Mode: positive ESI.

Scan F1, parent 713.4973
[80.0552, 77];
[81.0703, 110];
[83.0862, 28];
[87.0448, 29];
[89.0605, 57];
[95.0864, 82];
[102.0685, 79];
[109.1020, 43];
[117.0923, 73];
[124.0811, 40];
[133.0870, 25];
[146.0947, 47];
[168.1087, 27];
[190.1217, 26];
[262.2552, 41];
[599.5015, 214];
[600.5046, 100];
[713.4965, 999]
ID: Low-mass fragments fit 109.1020 C8H13+, 89.0605 C4H9O2+, 87.0448 C4H7O2+, 83.0862 C6H11+, 81.0703 C6H9+. Formula: undetermined. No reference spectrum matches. Elutes at 405 s.

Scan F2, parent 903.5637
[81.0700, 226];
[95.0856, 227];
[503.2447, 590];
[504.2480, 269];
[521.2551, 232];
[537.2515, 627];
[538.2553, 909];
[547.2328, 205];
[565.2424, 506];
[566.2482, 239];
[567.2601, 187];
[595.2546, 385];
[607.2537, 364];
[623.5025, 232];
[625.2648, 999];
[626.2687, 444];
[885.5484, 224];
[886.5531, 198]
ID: Likely formula C55H74N4O7 ([M+H]+, ion C55H75N4O7+). Class: Tetrapyrroles and derivatives. This scan alone may not settle the call. Elutes at 407 s.
Structure candidates for C55H74N4O7 [M+H]+, most likely first: C=Cc1c(C)c2cc3nc(c4c5nc(cc6[nH]c(cc1[nH]2)c(C)c6CC)C(C)=C5C(=O)OC4(O)C(=O)OC)C(CCC(=O)OCC=C(C)CCCC(C)CCCC(C)CCCC(C)C)C3C, p=0.09; CCC1=C(C)C2=NC1=CC1=C(C)C3=C(O)C(O)(C(=O)OC)C(=C4NC(=CC5=NC(=C2)C(C(C)=O)=C5C)C(C)C4CCC(=O)OCC=C(C)CCCC(C)CCCC(C)CCCC(C)C)C3=N1, p=0.05; not listed, p=0.86
Fragment ions: 81.0700: C6H9+; 95.0856: C7H11+; 537.2515: C32H33N4O4+; 538.2553: C29H36N3O7+; 547.2328: C33H31N4O4+; 565.2424: C33H33N4O5+; 567.2601: C33H35N4O5+; 595.2546: C34H35N4O6+; 607.2537: C35H35N4O6+; 625.2648: C35H37N4O7+; 885.5484: C55H73N4O6+

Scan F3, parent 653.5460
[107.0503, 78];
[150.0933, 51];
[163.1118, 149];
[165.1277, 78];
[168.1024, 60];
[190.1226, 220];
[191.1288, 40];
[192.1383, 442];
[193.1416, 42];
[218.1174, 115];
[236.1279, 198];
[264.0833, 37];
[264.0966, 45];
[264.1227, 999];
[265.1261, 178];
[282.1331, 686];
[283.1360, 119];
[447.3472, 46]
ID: Low-mass fragments fit 165.1277 C11H17O+, 163.1118 C11H15O+. Formula: undetermined. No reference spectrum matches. Elutes at 409 s.

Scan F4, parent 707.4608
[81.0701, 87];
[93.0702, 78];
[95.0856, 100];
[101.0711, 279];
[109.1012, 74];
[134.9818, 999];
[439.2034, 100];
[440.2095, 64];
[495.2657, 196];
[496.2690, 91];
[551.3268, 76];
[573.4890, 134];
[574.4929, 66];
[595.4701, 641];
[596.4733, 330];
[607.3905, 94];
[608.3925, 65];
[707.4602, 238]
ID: Tentative composition C38H69NaO8P+. This scan alone may not settle the call. Elutes at 411 s.

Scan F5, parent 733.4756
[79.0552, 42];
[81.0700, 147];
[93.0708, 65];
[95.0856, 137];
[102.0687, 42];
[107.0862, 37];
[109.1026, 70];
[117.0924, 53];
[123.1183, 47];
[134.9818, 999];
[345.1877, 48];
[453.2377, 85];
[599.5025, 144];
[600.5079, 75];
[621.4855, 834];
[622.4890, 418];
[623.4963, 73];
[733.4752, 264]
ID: [M+Na]+ of C40H71O8P; a weak lead is CCCCCC=CCC=CCCCCCCCC(=O)OCC(COP(=O)(O)OC)OC(=O)CCCCCCCC=CCC=CCCCCC or something close to it. This scan alone may not settle the call. Elutes at 407 s.
Structure candidates for C40H71O8P [M+Na]+, most likely first: CCCCCC=CCC=CCCCCCCCC(=O)OCC(COP(=O)(O)OC)OC(=O)CCCCCCCC=CCC=CCCCCC, p=0.57; CCC=CCC=CCC=CCCCCCCCCCC(=O)OC(COC(=O)CCCCCCCC=CCCCCCC)COP(=O)(O)OC, p=0.03; not listed, p=0.40
Fragment ions: 79.0552: C6H7+; 81.0700: C6H9+; 93.0708: C7H9+; 95.0856: C7H11+; 134.9818: CH5NaO4P+; 733.4752: C40H71NaO8P+ precursor

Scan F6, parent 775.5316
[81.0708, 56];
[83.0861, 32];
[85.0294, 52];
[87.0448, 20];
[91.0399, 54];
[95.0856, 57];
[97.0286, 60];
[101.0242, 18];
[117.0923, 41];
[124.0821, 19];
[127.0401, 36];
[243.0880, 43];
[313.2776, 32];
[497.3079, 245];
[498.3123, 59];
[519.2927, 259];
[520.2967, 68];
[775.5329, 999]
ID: Tentative composition C43H76NaO10+. This scan alone may not settle the call. Elutes at 405 s.
Fragment ions: 81.0708: C6H9+; 83.0861: C6H11+; 87.0448: C4H7O2+; 91.0399: C3H7O3+; 95.0856: C7H11+; 97.0286: C5H5O2+; 101.0242: C4H5O3+; 497.3079: C25H46NaO8+; 519.2927: C27H44NaO8+; 775.5329: C43H76NaO10+ precursor

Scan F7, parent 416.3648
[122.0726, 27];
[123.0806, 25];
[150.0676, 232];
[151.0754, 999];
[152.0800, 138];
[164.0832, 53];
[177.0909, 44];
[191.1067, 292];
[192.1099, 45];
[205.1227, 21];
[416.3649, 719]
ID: Ranked ion formulas (unconfirmed): C24H51NO2P+, score 0.13. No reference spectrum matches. Elutes at 411 s.

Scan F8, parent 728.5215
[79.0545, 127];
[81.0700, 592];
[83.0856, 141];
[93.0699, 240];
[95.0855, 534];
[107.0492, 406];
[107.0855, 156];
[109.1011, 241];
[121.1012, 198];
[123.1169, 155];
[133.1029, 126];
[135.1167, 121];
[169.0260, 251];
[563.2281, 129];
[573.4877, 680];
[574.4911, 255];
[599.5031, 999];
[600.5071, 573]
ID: Likely CCCCCC=CCC=CCCCCCCCC(=O)OCC(COP(=O)(O)OC)OC(=O)CCCCCCCC=CCC=CCCCCC or a close isomer (C40H71O8P, [M+NH4]+). Elutes at 409 s.
Structure candidates for C40H71O8P [M+NH4]+, most likely first: CCCCCC=CCC=CCCCCCCCC(=O)OCC(COP(=O)(O)OC)OC(=O)CCCCCCCC=CCC=CCCCCC, p=0.70; CCC=CCC=CCC=CCCCCCCCCCC(=O)OC(COC(=O)CCCCCCCC=CCCCCCC)COP(=O)(O)OC, p=0.03; not listed, p=0.27
Fragment ions: 79.0545: C6H7+; 81.0700: C6H9+; 83.0856: C6H11+; 93.0699: C7H9+; 95.0855: C7H11+; 107.0492: C7H7O+; 107.0855: C8H11+; 109.1011: C8H13+; 121.1012: C9H13+; 123.1169: C9H15+; 135.1167: C10H15+; 169.0260: C4H10O5P+; 573.4877: C37H65O4+; 599.5031: C39H67O4+

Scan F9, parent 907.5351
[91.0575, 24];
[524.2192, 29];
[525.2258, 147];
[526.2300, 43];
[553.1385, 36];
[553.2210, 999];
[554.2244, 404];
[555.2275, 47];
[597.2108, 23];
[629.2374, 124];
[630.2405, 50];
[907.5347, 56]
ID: Tentative composition C55H72N4NaO6+. Elutes at 416 s.
Structure candidates for C55H72N4O6 [M+Na]+, most likely first: Pheophytin-b, C=Cc1c(C)c2cc3nc(c4c5[nH]c(cc6nc(cc1[nH]2)C(C=O)=C6CC)c(C)c5C(=O)C4C(=O)OC)C(CCC(=O)OCC=C(C)CCCC(C)CCCC(C)CCCC(C)C)C3C, p=0.13; not listed, p=0.87

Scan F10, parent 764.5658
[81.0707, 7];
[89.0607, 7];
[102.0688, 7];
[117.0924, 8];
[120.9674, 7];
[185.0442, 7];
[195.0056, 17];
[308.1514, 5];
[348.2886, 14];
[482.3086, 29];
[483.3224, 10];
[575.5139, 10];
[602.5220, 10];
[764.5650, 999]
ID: Likely the lipid HexCer 36:2;O3 (C42H79NO9, [M+Na]+). Elutes at 406 s.
Fragment ions: 81.0707: C6H9+; 185.0442: C8H9O5+; 482.3086: C24H45NNaO7+; 764.5650: C42H79NNaO9+ precursor

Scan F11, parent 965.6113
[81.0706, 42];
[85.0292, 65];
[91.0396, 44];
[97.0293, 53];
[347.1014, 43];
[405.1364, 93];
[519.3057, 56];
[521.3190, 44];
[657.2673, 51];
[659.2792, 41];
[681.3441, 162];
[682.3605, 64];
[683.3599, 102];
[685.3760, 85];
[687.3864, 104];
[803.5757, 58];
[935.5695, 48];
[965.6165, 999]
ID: Low-mass fragments fit 91.0396 C3H7O3+, 85.0292 C4H5O2+, 81.0706 C6H9+. Formula: undetermined. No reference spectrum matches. Elutes at 416 s.

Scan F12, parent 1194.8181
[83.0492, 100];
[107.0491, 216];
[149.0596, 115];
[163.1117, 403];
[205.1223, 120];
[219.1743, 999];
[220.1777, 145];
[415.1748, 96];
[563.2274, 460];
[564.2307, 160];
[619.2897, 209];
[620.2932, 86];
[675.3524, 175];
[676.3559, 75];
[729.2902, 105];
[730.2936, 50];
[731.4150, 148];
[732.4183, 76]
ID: [M+NH4]+ of C73H108O12, probably Antioxidant 1010, CC(C)(C)c1cc(CCC(=O)OCC(COC(=O)CCc2cc(C(C)(C)C)c(O)c(C(C)(C)C)c2)(COC(=O)CCc2cc(C(C)(C)C)c(O)c(C(C)(C)C)c2)COC(=O)CCc2cc(C(C)(C)C)c(O)c(C(C)(C)C)c2)cc(C(C)(C)C)c1O. Elutes at 410 s.
Structure candidates for C73H108O12 [M+NH4]+, most likely first: Antioxidant 1010, CC(C)(C)c1cc(CCC(=O)OCC(COC(=O)CCc2cc(C(C)(C)C)c(O)c(C(C)(C)C)c2)(COC(=O)CCc2cc(C(C)(C)C)c(O)c(C(C)(C)C)c2)COC(=O)CCc2cc(C(C)(C)C)c(O)c(C(C)(C)C)c2)cc(C(C)(C)C)c1O, p=0.84; not listed, p=0.16
Fragment ions: 83.0492: C5H7O+; 107.0491: C7H7O+ hydroxybenzyl; 149.0596: C9H9O2+; 163.1117: C11H15O+; 205.1223: C13H17O2+; 219.1743: C15H23O+; 415.1748: C23H27O7+; 675.3524: C40H51O9+; 729.2902: C41H45O12+; 731.4150: C44H59O9+

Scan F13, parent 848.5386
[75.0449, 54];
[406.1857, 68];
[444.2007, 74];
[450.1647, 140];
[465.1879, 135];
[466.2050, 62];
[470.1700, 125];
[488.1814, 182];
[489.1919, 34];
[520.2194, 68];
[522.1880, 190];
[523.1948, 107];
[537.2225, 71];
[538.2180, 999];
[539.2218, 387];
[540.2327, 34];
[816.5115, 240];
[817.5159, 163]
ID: Precursor loses CH4O to 816.5115. Low-mass fragments fit 75.0449 C3H7O2+. Formula: undetermined. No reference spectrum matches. Elutes at 412 s.

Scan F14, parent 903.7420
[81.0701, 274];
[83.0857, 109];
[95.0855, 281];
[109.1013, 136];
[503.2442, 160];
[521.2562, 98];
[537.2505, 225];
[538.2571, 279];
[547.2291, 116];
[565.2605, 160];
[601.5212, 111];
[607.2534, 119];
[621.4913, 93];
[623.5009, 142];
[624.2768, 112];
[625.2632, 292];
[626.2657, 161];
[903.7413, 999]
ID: Tentative composition C57H100NaO6+. Elutes at 404 s.

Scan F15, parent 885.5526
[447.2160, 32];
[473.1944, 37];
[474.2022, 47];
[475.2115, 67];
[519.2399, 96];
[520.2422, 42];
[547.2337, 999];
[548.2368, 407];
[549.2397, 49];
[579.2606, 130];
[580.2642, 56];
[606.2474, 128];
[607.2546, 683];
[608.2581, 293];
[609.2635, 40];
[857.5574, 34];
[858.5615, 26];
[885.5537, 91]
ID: Likely formula C55H72N4O6 ([M+H]+, ion C55H73N4O6+). Class: Tetrapyrroles and derivatives. Elutes at 406 s.
Structure candidates for C55H72N4O6 [M+H]+, most likely first: C=CC1=C(C)C2=NC1=CC1=NC(=C(CC)C1=CO)C=c1[nH]c3c(c1C)C(=O)C(C(=O)OC)C=3C1=NC(=C2)C(C)C1CCC(=O)OCC=C(C)CCCC(C)CCCC(C)CCCC(C)C, p=0.30; C=CC1=C(C)C2=NC1=CC1=NC(=CC3=NC4=C(C5=NC(=C2)C(C)C5CCC(=O)OCC=C(C)CCCC(C)CCCC(C)CCCC(C)C)C(O)(C(=O)OC)C(=O)C4=C3C)C(CC)=C1C, p=0.07; C=CC1=C2C=C3N=C(C=c4[nH]c5c(c4C)C(=O)C(C(=O)OC)C=5C4=NC(=CC(=N2)C1=CO)C(C)C4CCC(=O)OCC=C(C)CCCC(C)CCCC(C)CCCC(C)C)C(CC)=C3C, p=0.04; not listed, p=0.59
Fragment ions: 474.2022: C27H28N3O5+; 519.2399: C32H31N4O3+; 547.2337: C33H31N4O4+; 579.2606: C34H35N4O5+; 606.2474: C35H34N4O6+•; 607.2546: C35H35N4O6+; 885.5537: C55H73N4O6+ precursor

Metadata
Organism: Zea mays with Bacillus subtilis
Acquired on: Q-Exactive
Preparation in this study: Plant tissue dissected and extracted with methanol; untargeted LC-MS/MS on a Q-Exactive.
Treatment: Bacillus subtilis inoculation
Material: corn plant tissue
Extract: methanol
Dataset: Corn-Bacillus Interaction V
